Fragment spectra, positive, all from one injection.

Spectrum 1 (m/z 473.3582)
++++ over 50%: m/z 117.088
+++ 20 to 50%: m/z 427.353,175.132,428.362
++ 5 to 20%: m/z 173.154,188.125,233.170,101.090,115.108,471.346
Composition C30H49O4+; not identified further. A better scan would help confirm this. Much of the strong signal is not assigned to this ion. Retention 5.7 min.

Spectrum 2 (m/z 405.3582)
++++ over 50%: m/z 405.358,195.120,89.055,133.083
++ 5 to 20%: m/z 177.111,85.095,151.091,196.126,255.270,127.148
Composition C23H49O5+; not identified further. A better scan would help confirm this. Retention 5.5 min.

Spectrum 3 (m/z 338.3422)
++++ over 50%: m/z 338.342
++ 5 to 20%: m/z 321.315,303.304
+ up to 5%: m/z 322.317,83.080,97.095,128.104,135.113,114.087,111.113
Composition C22H44NO+; not identified further. A better scan would help confirm this. Retention 5.9 min.

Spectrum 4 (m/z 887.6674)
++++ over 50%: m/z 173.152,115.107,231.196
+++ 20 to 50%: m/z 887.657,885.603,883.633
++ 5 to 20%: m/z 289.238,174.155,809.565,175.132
Best ion formula, uncertain: C46H95O15+. (p = 0.63). Retention 5.6 min.
Chance of each structure for C46H94O15 [M+H]+: CCCCOCC(C)OCC(C)OCC(C)OCC(C)OCC(C)OCC(C)OCC(C)OCC(C)OCC(C)OCC(C)OCC(C)OCC(C)OCC(C)OCC(C)O 0.29; CCCCOC(C)COC(C)COC(C)COC(C)COC(C)COC(C)COC(C)COC(C)COC(C)COC(C)COC(C)COC(C)COC(C)COC(C)CO 0.23; something else 0.48
Peak assignments: 173.152 C10H21O2+; 175.132 C9H19O3+; 231.196 C13H27O3+; 289.238 C16H33O4+; 887.657 C46H95O15+ precursor

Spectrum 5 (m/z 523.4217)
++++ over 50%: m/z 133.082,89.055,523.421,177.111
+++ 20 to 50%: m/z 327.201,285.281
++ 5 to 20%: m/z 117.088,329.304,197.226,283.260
Best ion formula, uncertain: C28H59O8+. A better scan would help confirm this. Retention 5.3 min.

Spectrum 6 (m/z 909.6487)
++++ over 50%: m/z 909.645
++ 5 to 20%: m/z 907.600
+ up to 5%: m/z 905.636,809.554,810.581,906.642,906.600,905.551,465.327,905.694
Best ion formula, uncertain: C46H94NaO15+. Another ion of the same compound would help confirm this. Retention 5.6 min.

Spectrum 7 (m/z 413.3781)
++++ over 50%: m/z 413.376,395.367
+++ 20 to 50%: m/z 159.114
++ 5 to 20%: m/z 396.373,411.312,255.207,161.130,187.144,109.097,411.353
Ion C29H49O+, likely [M+H]+ of C29H48O; structure open. (p = 0.71). Retention 5.7 min.
Chance of each structure for C29H48O [M+H]+: 24-Methylenelophenol, C=C(CCC(C)C1CCC2C3=CCC4C(C)C(O)CCC4(C)C3CCC21C)C(C)C 0.25; 4,4-dimethyl-8,14-cholestadien-3beta-ol, CC(C)CCCC(C)C1CC=C2C3=C(CCC21C)C1(C)CCC(O)C(C)(C)C1CC3 0.13; Vitamin D5, C=C1CCC(O)CC1=CC=C1CCCC2(C)C1CCC2C(C)CCC(CC)C(C)C 0.08; something else 0.54
Peak assignments: 161.130 C12H17+; 255.207 C19H27+ (loss of C10H22O); 395.367 C29H47+ (loss of H2O); 413.376 C29H49O+ precursor

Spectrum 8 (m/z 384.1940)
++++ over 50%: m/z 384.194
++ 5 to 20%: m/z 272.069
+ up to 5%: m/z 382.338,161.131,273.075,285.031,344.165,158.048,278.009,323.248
Best ion formula, uncertain: C24H27NNaO2+. A better scan would help confirm this. Retention 5.2 min.

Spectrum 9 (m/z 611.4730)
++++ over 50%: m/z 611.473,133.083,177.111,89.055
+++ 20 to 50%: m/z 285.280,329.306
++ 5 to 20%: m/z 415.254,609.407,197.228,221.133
Composition C32H67O10+; not identified further. Retention 5.3 min.

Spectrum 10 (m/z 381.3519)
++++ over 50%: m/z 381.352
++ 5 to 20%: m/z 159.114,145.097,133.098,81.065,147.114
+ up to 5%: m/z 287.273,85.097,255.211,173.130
Best ion formula, uncertain: C28H45+. A better scan would help confirm this. Retention 5.8 min.

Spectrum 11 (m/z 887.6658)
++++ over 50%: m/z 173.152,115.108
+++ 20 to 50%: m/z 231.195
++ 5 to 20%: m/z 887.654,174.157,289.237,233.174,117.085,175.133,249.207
Best ion formula, uncertain: C46H95O15+. (p = 0.63). Retention 5.6 min.
Chance of each structure for C46H94O15 [M+H]+: CCCCOCC(C)OCC(C)OCC(C)OCC(C)OCC(C)OCC(C)OCC(C)OCC(C)OCC(C)OCC(C)OCC(C)OCC(C)OCC(C)OCC(C)O 0.30; CCCCOC(C)COC(C)COC(C)COC(C)COC(C)COC(C)COC(C)COC(C)COC(C)COC(C)COC(C)COC(C)COC(C)COC(C)CO 0.23; something else 0.47
Peak assignments: 173.152 C10H21O2+; 175.133 C9H19O3+; 231.195 C13H27O3+; 233.174 C12H25O4+; 249.207 C13H29O4+; 289.237 C16H33O4+; 887.654 C46H95O15+ precursor

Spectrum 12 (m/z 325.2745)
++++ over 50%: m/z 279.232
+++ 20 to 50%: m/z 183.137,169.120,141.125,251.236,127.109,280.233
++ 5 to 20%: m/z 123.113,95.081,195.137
Ion C20H37O3+, likely [M+H]+ of C20H36O3; structure open. (p = 0.88). Retention 5.4 min.
Peak assignments: 141.125 C9H17O+ (loss of C11H20O2); 169.120 C10H17O2+ (loss of C10H20O); 183.137 C11H19O2+ (loss of C9H18O); 195.137 C12H19O2+ (loss of C8H18O); 251.236 C17H31O+ (loss of C3H6O2); 279.232 C18H31O2+ (loss of C2H6O)

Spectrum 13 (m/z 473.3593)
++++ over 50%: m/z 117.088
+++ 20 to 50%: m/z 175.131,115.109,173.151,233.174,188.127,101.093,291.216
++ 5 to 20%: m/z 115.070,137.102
Composition C30H49O4+; not identified further. A better scan would help confirm this. Much of the strong signal is not assigned to this ion. Retention 5.7 min.

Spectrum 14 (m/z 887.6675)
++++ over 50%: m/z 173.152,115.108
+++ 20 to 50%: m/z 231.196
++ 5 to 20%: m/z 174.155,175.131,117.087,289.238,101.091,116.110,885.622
Best ion formula, uncertain: C46H95O15+. Likely class: Organooxygen compounds. (p = 0.64). Retention 5.6 min.
Chance of each structure for C46H94O15 [M+H]+: CCCCOCC(C)OCC(C)OCC(C)OCC(C)OCC(C)OCC(C)OCC(C)OCC(C)OCC(C)OCC(C)OCC(C)OCC(C)OCC(C)OCC(C)O 0.37; CCCCOC(C)COC(C)COC(C)COC(C)COC(C)COC(C)COC(C)COC(C)COC(C)COC(C)COC(C)COC(C)COC(C)COC(C)CO 0.14; something else 0.49
Peak assignments: 173.152 C10H21O2+; 175.131 C9H19O3+; 231.196 C13H27O3+; 289.238 C16H33O4+

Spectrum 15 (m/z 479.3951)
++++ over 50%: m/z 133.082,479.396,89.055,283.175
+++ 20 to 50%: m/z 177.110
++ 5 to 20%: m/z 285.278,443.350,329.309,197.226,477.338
Best ion formula, uncertain: C26H55O7+. A better scan would help confirm this. Much of the strong signal is not assigned to this ion. Retention 5.3 min.

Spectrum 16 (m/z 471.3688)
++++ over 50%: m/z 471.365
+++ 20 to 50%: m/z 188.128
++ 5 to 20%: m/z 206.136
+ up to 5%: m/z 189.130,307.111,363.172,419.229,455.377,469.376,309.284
Composition C25H52NaO6+; not identified further. Another ion of the same compound would help confirm this. Retention 5.5 min.

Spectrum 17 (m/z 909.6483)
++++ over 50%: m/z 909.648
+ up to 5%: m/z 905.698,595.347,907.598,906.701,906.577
Best ion formula, uncertain: C46H94NaO15+. Another ion of the same compound would help confirm this. Retention 5.6 min.

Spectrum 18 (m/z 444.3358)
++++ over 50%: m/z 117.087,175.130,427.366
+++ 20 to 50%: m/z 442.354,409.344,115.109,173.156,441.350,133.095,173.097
By mass alone: 133.095 C5H13N2O2+. No confident formula. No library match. Retention 5.6 min.

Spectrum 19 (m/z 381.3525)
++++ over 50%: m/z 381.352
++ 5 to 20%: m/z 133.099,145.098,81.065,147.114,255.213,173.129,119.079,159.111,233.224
Best ion formula, uncertain: C28H45+. A better scan would help confirm this. Retention 5.8 min.

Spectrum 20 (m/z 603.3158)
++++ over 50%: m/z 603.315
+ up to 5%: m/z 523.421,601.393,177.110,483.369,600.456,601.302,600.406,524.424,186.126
Best ion formula, uncertain: C28H51NaO10P+. The selected precursor is its M+2 isotope peak. Retention 5.4 min.

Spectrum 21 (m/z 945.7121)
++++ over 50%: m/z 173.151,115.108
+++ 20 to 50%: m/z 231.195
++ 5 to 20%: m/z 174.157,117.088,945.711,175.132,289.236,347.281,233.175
Best ion formula, uncertain: C49H101O16+. Likely class: Organooxygen compounds. (p = 0.53). Retention 5.7 min.
Chance of each structure for C49H100O16 [M+H]+: CCCCOC(C)COC(C)COC(C)COC(C)COC(C)COC(C)COC(C)COC(C)COC(C)COC(C)COC(C)COC(C)COC(C)COC(C)COC(C)CO 0.11; CCCCOCC(C)OCC(C)OCC(C)OCC(C)OCC(C)OCC(C)OCC(C)OCC(C)OCC(C)OCC(C)OCC(C)OCC(C)OCC(C)OCC(C)OCC(C)O (in silico) 0.07; CC(C)COC(C)COC(C)COC(C)COC(C)COC(C)COC(C)COC(C)COC(C)COC(C)COC(C)COC(C)COC(C)COC(C)COC(C)COC(C)CO 0.06; something else 0.76
Peak assignments: 173.151 C10H21O2+; 175.132 C9H19O3+; 231.195 C13H27O3+; 233.175 C12H25O4+; 289.236 C16H33O4+; 347.281 C19H39O5+; 945.711 C49H101O16+ precursor

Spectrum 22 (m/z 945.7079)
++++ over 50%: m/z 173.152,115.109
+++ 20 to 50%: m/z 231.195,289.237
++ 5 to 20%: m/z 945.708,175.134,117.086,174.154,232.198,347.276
Best ion formula, uncertain: C49H101O16+. (p = 0.53). Retention 5.7 min.
Chance of each structure for C49H100O16 [M+H]+: CCCCOC(C)COC(C)COC(C)COC(C)COC(C)COC(C)COC(C)COC(C)COC(C)COC(C)COC(C)COC(C)COC(C)COC(C)COC(C)CO 0.11; CCCCOCC(C)OCC(C)OCC(C)OCC(C)OCC(C)OCC(C)OCC(C)OCC(C)OCC(C)OCC(C)OCC(C)OCC(C)OCC(C)OCC(C)OCC(C)O (in silico) 0.07; CC(C)COC(C)COC(C)COC(C)COC(C)COC(C)COC(C)COC(C)COC(C)COC(C)COC(C)COC(C)COC(C)COC(C)COC(C)COC(C)CO 0.06; something else 0.76
Peak assignments: 173.152 C10H21O2+; 175.134 C9H19O3+; 231.195 C13H27O3+; 289.237 C16H33O4+; 347.276 C19H39O5+; 945.708 C49H101O16+ precursor

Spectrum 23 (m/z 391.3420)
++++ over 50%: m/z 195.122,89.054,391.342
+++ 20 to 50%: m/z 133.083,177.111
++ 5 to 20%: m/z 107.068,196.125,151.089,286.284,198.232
Best ion formula, uncertain: C22H47O5+. A better scan would help confirm this. Retention 5.3 min.

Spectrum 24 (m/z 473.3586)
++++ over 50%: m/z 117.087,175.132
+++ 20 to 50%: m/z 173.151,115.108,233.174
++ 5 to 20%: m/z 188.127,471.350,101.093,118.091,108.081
Composition C30H49O4+; not identified further. A better scan would help confirm this. Much of the strong signal is not assigned to this ion. Retention 5.7 min.

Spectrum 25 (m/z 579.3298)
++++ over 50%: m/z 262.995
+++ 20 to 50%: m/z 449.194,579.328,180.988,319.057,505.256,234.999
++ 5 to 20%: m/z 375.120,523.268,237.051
Best ion formula, uncertain: C28H52O10P+. (p = 0.67). Retention 5.3 min.
Peak assignments: 180.988 C4H6O6P+; 449.194 C20H34O9P+ (loss of C8H18O); 505.256 C24H42O9P+ (loss of C4H10O); 523.268 C24H44O10P+ (loss of C4H8); 579.328 C28H52O10P+ precursor

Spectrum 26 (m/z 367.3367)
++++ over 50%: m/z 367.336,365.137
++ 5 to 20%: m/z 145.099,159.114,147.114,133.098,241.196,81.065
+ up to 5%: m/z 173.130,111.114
Best ion formula, uncertain: C27H43+. Retention 5.7 min.

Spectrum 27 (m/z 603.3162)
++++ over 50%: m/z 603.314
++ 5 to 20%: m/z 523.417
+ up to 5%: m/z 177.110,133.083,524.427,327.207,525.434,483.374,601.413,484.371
Best ion formula, uncertain: C28H51NaO10P+. The selected precursor is its M+2 isotope peak. Retention 5.4 min.

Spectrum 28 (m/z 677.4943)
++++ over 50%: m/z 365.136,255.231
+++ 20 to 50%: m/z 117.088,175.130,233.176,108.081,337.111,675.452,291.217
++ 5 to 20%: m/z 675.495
By mass alone: 108.081 C7H10N+. No confident formula. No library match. Retention 5.8 min.

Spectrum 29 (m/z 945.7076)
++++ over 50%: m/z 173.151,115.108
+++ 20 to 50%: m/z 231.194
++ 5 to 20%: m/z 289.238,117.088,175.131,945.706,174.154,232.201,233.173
Best ion formula, uncertain: C49H101O16+. (p = 0.53). Retention 5.7 min.
Chance of each structure for C49H100O16 [M+H]+: CCCCOC(C)COC(C)COC(C)COC(C)COC(C)COC(C)COC(C)COC(C)COC(C)COC(C)COC(C)COC(C)COC(C)COC(C)COC(C)CO 0.11; CCCCOCC(C)OCC(C)OCC(C)OCC(C)OCC(C)OCC(C)OCC(C)OCC(C)OCC(C)OCC(C)OCC(C)OCC(C)OCC(C)OCC(C)OCC(C)O (in silico) 0.07; CC(C)COC(C)COC(C)COC(C)COC(C)COC(C)COC(C)COC(C)COC(C)COC(C)COC(C)COC(C)COC(C)COC(C)COC(C)COC(C)CO 0.06; something else 0.76
Peak assignments: 173.151 C10H21O2+; 175.131 C9H19O3+; 231.194 C13H27O3+; 233.173 C12H25O4+; 289.238 C16H33O4+; 945.706 C49H101O16+ precursor

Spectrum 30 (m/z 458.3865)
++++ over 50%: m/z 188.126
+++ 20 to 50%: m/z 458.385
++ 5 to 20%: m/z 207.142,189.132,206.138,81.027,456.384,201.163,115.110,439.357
Best ion formula, uncertain: C26H52NO5+. A better scan would help confirm this. (p = 0.70). Retention 5.6 min.
Peak assignments: 115.110 C7H15O+; 188.126 C9H18NO3+; 201.163 C15H21+; 206.138 C9H20NO4+; 458.385 C26H52NO5+ precursor

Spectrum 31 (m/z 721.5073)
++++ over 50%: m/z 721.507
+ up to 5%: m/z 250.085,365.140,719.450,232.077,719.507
Composition C36H74NaO12+; not identified further. Another ion of the same compound would help confirm this. Retention 5.2 min.

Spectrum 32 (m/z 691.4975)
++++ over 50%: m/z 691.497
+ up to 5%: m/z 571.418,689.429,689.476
Best ion formula, uncertain: C35H72NaO11+. Another ion of the same compound would help confirm this. Retention 5.4 min.

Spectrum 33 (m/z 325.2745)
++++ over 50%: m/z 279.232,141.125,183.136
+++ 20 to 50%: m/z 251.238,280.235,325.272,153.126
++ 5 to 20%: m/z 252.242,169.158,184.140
Ion C20H37O3+, likely [M+H]+ of C20H36O3; structure open. (p = 0.88). Retention 5.4 min.
Peak assignments: 153.126 C10H17O+ (loss of C10H20O2); 169.158 C11H21O+ (loss of C9H16O2); 183.136 C11H19O2+ (loss of C9H18O); 251.238 C17H31O+ (loss of C3H6O2); 279.232 C18H31O2+ (loss of C2H6O); 325.272 C20H37O3+ precursor

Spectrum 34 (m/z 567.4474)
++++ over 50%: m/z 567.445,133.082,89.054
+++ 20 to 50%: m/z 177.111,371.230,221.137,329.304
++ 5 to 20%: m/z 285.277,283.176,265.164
Ion C30H63O9+, likely [M+H]+ of C30H62O9; structure open. (p = 0.94). Retention 5.3 min.
Chance of each structure for C30H62O9 [M+H]+: CCCCCCCCCCCCCCOCCOCCOCCOCCOCCOCCOCCOCCO 0.49; something else 0.51
Peak assignments: 177.111 C8H17O4+; 221.137 C10H21O5+; 265.164 C12H25O6+; 283.176 C12H27O7+; 285.277 C18H37O2+; 329.304 C20H41O3+; 371.230 C16H35O9+ (loss of C14H28); 567.445 C30H63O9+ precursor

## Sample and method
Source: Homo sapiens
Mass spectrometer: maXis
Clinical group: healthy
Material: skin
Title: DrugMetabolism
Tags: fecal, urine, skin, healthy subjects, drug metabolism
